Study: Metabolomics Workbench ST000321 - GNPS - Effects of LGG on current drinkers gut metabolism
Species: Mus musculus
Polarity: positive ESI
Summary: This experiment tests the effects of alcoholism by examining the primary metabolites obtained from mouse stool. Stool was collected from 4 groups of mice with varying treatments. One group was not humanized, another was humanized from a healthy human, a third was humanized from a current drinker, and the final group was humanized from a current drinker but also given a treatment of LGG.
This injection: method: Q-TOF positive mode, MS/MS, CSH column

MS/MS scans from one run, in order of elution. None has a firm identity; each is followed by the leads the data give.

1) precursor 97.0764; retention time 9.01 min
++++ (> 50 %): 56.0492 [C3H6N+ (loss of C2H3N)]. +++ (20–50 %): 41.0399 42.0351. ++ (5–20 %): 42.0582 56.0703 56.0874 56.9557 97.0761 [precursor]. + (≤ 5 %): 57.0596.
Call: The ion is C5H9N2+. This scan alone may not settle the call.

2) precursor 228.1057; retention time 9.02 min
++++ (> 50 %): 106.0652 [C7H8N+ (loss of C4H10O2S)]. +++ (20–50 %): 93.0569 [C6H7N+•]. ++ (5–20 %): 160.0822 168.0433 186.0603 228.1052 [precursor]. + (≤ 5 %): 106.1323 107.1258 164.0427 164.0642 168.1271 185.0595 187.0608.
Call: Ion C11H18NO2S+, likely [M+H]+ of C11H17NO2S; structure open. This scan alone may not settle the call.

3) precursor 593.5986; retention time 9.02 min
++++ (> 50 %): 310.3104 [C20H40NO+] 327.3338. +++ (20–50 %): 309.3315. ++ (5–20 %): 89.0590 220.7740 359.1258. + (≤ 5 %): 123.9603 243.8267 255.9200 280.9743 319.0784 319.1353 384.4125 525.4636.
Call: [M+H]+ of C38H76N2O2; a weak lead is CCCCCCCCCCCCCCCCCC(=O)NCCNC(=O)CCCCCCCCCCCCCCCCC or something close to it. Likely class: Fatty Acyls. This scan alone may not settle the call.
Ranked candidates for C38H76N2O2 [M+H]+: CCCCCCCCCCCCCCCCCC(=O)NCCNC(=O)CCCCCCCCCCCCCCCCC (0.61); not listed (0.39)

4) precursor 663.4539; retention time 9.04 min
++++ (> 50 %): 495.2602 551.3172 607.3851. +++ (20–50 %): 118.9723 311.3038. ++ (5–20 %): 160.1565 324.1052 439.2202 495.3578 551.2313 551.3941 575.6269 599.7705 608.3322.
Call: The ion is C42H64O4P+. This scan alone may not settle the call. Much of the strong signal is not assigned to this ion.

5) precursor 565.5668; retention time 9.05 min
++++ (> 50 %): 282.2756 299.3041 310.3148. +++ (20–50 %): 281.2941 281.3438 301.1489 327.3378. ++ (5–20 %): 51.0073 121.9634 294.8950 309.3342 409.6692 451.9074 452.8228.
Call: Ion formula probably C36H73N2O2+. Much of the strong signal is not assigned to this ion.

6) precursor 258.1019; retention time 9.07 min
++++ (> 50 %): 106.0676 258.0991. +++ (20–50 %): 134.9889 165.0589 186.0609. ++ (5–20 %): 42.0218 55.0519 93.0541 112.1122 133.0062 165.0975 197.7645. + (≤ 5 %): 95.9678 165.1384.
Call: By mass alone: 112.1122 C7H14N+, 93.0541 C3H9O3+.

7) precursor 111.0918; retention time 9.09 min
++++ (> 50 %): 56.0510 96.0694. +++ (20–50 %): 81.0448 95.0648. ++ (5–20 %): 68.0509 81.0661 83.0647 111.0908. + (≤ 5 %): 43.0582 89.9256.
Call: Ion formula probably C6H11N2+. The call may need more than this one scan.

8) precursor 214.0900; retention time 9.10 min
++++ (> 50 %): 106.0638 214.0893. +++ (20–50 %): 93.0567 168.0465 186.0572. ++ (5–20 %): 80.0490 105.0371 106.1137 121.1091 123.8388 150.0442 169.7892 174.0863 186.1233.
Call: The ion is C10H16NO2S+. This scan alone may not settle the call.

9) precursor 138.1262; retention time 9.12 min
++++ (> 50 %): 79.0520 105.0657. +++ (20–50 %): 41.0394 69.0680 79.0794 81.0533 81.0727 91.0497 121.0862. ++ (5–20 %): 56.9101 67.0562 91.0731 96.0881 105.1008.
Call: Losses from the precursor: C3H9N to 79.0520.

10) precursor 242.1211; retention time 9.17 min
++++ (> 50 %): 106.0644 [C7H8N+ (loss of C5H12O2S)]. +++ (20–50 %): 93.0561. ++ (5–20 %): 107.0144 168.0466 [C8H10NOS+ (loss of C4H10O)] 178.0724 214.0902 [C10H16NO2S+ (loss of C2H4)] 242.1214 [precursor]. + (≤ 5 %): 81.0674 93.0967 106.1312 121.0394 150.0507 178.1067 217.9152.
Call: Ion formula probably C12H20NO2S+. The call may need more than this one scan.

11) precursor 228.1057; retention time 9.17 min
++++ (> 50 %): 106.0657 [C7H8N+ (loss of C4H10O2S)]. +++ (20–50 %): 93.0566 [C6H7N+•]. ++ (5–20 %): 79.0532 [C6H7+ (loss of C5H11NO2S)] 105.0516 150.0417 164.0570 168.0455 186.0555. + (≤ 5 %): 93.0814 104.0114 106.1304 136.9316 174.1303 225.8809.
Call: Ion C11H18NO2S+, likely [M+H]+ of C11H17NO2S; structure open. This scan alone may not settle the call.

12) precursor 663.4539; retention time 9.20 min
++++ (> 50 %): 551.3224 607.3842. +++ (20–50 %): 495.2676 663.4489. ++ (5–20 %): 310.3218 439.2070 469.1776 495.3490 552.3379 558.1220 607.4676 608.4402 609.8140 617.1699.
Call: The ion is C42H64O4P+. Much of the strong signal is not assigned to this ion.

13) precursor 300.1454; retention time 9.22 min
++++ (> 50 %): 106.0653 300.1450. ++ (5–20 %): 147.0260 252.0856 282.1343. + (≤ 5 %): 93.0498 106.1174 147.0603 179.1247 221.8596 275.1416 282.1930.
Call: Losses from the precursor: H2O to 282.1343. Formula candidates: C14H22NO6+ (score 0.86, explains 51%). If right, neutral C14H21NO6, [M+H]+. Assuming C14H22NO6+: assigned ions: 282.1343 C14H20NO5+, 252.0856 C12H14NO5+, 106.0653 C7H8N+.

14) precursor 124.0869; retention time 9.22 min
++++ (> 50 %): 42.0345 [C2H4N+ (loss of C4H6N2)] 83.0597 [C4H7N2+ (loss of C2H3N)]. +++ (20–50 %): 43.0266 55.0531 107.0603 [C6H7N2+ (loss of NH3)] 124.0850. ++ (5–20 %): 40.9829 60.0124 66.0363 66.0575 107.0910 108.0822 108.1052 119.8872.
Call: The ion is C6H10N3+. This scan alone may not settle the call.

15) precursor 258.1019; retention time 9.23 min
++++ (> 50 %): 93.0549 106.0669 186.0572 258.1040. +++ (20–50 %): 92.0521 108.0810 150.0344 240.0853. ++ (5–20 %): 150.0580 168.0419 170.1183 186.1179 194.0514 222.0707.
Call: By mass alone: 108.0810 C7H10N+, 93.0549 C3H9O3+.
